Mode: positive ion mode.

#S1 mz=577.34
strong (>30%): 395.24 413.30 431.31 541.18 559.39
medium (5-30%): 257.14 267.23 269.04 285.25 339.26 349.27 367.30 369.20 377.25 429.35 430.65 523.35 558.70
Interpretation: Tentative composition C32H49O9+. This spectrum alone may not be enough to confirm it. Eluted at 59.2 min. Energy setting: 35.

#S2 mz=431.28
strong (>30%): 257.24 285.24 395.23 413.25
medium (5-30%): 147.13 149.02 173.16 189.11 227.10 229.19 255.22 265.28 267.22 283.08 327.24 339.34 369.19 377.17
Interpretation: Tentative composition C24H40NaO5+. This spectrum alone may not be enough to confirm it. Eluted at 60.0 min. Energy setting: 35.

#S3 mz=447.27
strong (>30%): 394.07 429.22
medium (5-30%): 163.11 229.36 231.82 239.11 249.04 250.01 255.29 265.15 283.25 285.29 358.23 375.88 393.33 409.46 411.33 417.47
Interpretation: Tentative composition C26H39O6+. This spectrum alone may not be enough to confirm it. Eluted at 60.0 min. Energy setting: 35.

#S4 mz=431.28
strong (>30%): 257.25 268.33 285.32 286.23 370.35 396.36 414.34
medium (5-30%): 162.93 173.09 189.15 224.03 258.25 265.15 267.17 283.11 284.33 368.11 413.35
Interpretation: Tentative composition C24H40NaO5+. This spectrum alone may not be enough to confirm it. Eluted at 59.7 min. Energy setting: 35.

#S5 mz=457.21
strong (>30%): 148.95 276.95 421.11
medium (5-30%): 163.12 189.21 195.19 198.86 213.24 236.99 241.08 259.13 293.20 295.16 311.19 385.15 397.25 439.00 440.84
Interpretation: Tentative composition C22H33O10+. This spectrum alone may not be enough to confirm it. Eluted at 58.5 min. Energy setting: 35.

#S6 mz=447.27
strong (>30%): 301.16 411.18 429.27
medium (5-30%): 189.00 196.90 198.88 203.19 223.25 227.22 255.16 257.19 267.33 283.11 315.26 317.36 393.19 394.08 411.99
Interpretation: Tentative composition C26H39O6+. This spectrum alone may not be enough to confirm it. Eluted at 58.5 min. Energy setting: 35.

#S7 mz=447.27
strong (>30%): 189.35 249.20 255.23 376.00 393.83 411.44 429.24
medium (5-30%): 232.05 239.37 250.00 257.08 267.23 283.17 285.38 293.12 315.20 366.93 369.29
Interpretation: Tentative composition C26H39O6+. This spectrum alone may not be enough to confirm it. Eluted at 60.0 min. Energy setting: 35.

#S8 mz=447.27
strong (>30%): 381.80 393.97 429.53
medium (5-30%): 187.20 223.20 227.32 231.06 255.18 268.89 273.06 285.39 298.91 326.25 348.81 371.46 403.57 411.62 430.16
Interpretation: Tentative composition C26H39O6+. This spectrum alone may not be enough to confirm it. Eluted at 59.0 min. Energy setting: 35.

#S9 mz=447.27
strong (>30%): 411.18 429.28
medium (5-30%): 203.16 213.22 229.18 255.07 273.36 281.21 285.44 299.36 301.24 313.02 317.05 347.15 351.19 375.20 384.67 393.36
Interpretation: Tentative composition C26H39O6+. This spectrum alone may not be enough to confirm it. Eluted at 59.4 min. Energy setting: 35.

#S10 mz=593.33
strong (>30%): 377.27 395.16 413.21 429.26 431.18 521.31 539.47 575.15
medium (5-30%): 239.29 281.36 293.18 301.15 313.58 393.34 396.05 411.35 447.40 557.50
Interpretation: Tentative composition C32H49O10+. This spectrum alone may not be enough to confirm it. Eluted at 58.1 min. Energy setting: 35.

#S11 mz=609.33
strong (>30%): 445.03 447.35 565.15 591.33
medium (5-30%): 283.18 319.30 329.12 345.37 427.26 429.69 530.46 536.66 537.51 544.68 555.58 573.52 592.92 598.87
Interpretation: Tentative composition C33H45N4O7+. This spectrum alone may not be enough to confirm it. Eluted at 57.6 min. Energy setting: 35.

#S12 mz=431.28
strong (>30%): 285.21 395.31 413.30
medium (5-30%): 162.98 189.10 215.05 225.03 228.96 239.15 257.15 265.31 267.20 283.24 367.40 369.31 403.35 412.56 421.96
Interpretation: Tentative composition C24H40NaO5+. This spectrum alone may not be enough to confirm it. Eluted at 59.0 min. Energy setting: 35.

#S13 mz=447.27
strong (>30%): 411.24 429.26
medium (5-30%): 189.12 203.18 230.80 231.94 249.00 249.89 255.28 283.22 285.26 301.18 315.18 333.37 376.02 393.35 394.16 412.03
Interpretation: Tentative composition C26H39O6+. This spectrum alone may not be enough to confirm it. Eluted at 57.5 min. Energy setting: 35.

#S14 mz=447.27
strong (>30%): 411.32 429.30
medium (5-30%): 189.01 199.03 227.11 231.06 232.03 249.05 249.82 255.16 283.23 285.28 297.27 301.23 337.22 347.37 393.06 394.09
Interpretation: Tentative composition C26H39O6+. This spectrum alone may not be enough to confirm it. Eluted at 59.3 min. Energy setting: 35.

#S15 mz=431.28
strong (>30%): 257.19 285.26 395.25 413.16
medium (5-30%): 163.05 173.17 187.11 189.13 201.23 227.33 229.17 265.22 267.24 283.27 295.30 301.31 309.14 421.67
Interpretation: Tentative composition C24H40NaO5+. This spectrum alone may not be enough to confirm it. Eluted at 59.5 min. Energy setting: 35.

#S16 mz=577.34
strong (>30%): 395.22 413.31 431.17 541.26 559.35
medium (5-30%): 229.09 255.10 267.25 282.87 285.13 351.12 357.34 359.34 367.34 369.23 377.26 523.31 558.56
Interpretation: Tentative composition C32H49O9+. This spectrum alone may not be enough to confirm it. Eluted at 59.1 min. Energy setting: 35.

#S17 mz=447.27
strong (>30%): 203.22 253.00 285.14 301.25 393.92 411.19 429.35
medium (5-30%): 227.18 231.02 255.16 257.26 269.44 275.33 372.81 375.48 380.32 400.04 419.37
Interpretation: Tentative composition C26H39O6+. This spectrum alone may not be enough to confirm it. Eluted at 58.9 min. Energy setting: 35.

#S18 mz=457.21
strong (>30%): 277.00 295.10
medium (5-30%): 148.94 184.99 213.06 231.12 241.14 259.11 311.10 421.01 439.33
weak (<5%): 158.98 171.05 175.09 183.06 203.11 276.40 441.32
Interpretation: Tentative composition C22H33O10+. This spectrum alone may not be enough to confirm it. Eluted at 57.9 min. Energy setting: 35.

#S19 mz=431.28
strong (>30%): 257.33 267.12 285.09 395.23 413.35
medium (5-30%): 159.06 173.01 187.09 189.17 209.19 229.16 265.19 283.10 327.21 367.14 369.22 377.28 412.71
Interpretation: Tentative composition C24H40NaO5+. This spectrum alone may not be enough to confirm it. Eluted at 59.9 min. Energy setting: 35.

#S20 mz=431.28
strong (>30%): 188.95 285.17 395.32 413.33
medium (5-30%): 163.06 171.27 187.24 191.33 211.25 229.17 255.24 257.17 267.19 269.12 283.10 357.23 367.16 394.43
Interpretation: Tentative composition C24H40NaO5+. This spectrum alone may not be enough to confirm it. Eluted at 58.6 min. Energy setting: 35.

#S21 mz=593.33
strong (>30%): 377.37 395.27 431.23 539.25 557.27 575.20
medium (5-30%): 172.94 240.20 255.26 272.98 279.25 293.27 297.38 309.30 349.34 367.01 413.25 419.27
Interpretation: Tentative composition C33H45N4O6+. This spectrum alone may not be enough to confirm it. Eluted at 57.6 min. Energy setting: 35.

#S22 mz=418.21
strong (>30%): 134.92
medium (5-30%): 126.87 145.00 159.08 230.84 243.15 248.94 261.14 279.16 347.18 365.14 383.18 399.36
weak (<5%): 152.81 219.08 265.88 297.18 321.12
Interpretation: Tentative composition C19H32NO9+. This spectrum alone may not be enough to confirm it. Eluted at 57.5 min. Energy setting: 35.

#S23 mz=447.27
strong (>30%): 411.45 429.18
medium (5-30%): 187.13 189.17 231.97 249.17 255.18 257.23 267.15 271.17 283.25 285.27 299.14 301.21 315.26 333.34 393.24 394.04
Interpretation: Tentative composition C26H39O6+. This spectrum alone may not be enough to confirm it. Eluted at 57.7 min. Energy setting: 35.

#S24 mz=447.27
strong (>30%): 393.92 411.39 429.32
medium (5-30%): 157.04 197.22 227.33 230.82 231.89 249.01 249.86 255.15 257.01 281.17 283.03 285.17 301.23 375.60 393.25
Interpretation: Tentative composition C26H39O6+. This spectrum alone may not be enough to confirm it. Eluted at 58.1 min. Energy setting: 35.

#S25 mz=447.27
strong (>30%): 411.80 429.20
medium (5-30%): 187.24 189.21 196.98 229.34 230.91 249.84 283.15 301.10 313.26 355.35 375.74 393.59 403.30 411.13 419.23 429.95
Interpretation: Tentative composition C26H39O6+. This spectrum alone may not be enough to confirm it. Eluted at 58.6 min. Energy setting: 35.

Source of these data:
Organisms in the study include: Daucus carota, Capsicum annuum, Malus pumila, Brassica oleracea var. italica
MS platform: LTQ-FT (Thermo Fisher Scientific)
Sample: tissue: fruit; organism: Capsicum annuum; isolate: KDRI2022_SE62_KP009
Title: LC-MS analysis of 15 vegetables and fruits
